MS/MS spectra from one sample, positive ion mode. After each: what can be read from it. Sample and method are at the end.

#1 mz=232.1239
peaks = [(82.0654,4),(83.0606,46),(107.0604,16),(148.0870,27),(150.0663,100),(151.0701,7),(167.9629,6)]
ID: Low-mass fragments fit 83.0606 C4H7N2+. Retention time: 6.5 min.

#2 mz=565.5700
peaks = [(281.2952,33,"C18H37N2+"),(282.2781,100,"C18H36NO+"),(283.2823,14),(299.3058,26,"C18H39N2O+"),(309.3257,26,"C20H41N2+"),(310.3089,96,"C20H40NO+"),(311.3136,17),(327.3364,32,"C20H43N2O+"),(565.5646,6,"precursor")]
ID: Likely N-[2-(hexadecanoylamino)ethyl]octadecanamide, CCCCCCCCCCCCCCCCCC(=O)NCCNC(=O)CCCCCCCCCCCCCCC or a close isomer (C36H72N2O2, [M+H]+). Likely class: Fatty Acyls. Retention time: 6.4 min.
Possible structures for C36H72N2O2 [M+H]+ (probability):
- N-[2-(hexadecanoylamino)ethyl]octadecanamide, CCCCCCCCCCCCCCCCCC(=O)NCCNC(=O)CCCCCCCCCCCCCCC (73%)
- not listed (27%)

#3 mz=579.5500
peaks = [(59.0496,5,"C3H7O+"),(281.2951,37,"C18H37N2+"),(282.2783,100,"C18H36NO+"),(283.2828,19),(295.2746,6,"C18H35N2O+"),(295.3074,4),(296.2569,7,"C18H34NO2+"),(299.3060,26,"C18H39N2O+"),(310.3103,19,"C20H40NO+"),(323.3055,48,"C20H39N2O+"),(324.2880,72,"C20H38NO2+"),(325.2930,20),(341.3165,16,"C20H41N2O2+"),(579.5472,27,"precursor")]
ID: Ion C36H71N2O3+, likely [M+H]+ of C36H70N2O3; structure open. Retention time: 6.6 min.
Possible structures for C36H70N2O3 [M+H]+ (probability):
- CCCCCCCCCCCCCCCC(=O)NCCN(C(C)=O)C(=O)CCCCCCCCCCCCCCC (in silico) (13%)
- CCCCCCCCCCCCCCCC(=O)N(CCNC(C)=O)C(=O)CCCCCCCCCCCCCCC (in silico) (3%)
- not listed (84%)

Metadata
Organism: Rattus norvegicus
Instrument: Q Exactive
Preparation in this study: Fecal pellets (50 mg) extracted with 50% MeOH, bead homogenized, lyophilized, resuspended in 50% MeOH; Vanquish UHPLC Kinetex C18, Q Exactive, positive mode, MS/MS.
Sample: material: feces
Title: ONR RatStudy
Repository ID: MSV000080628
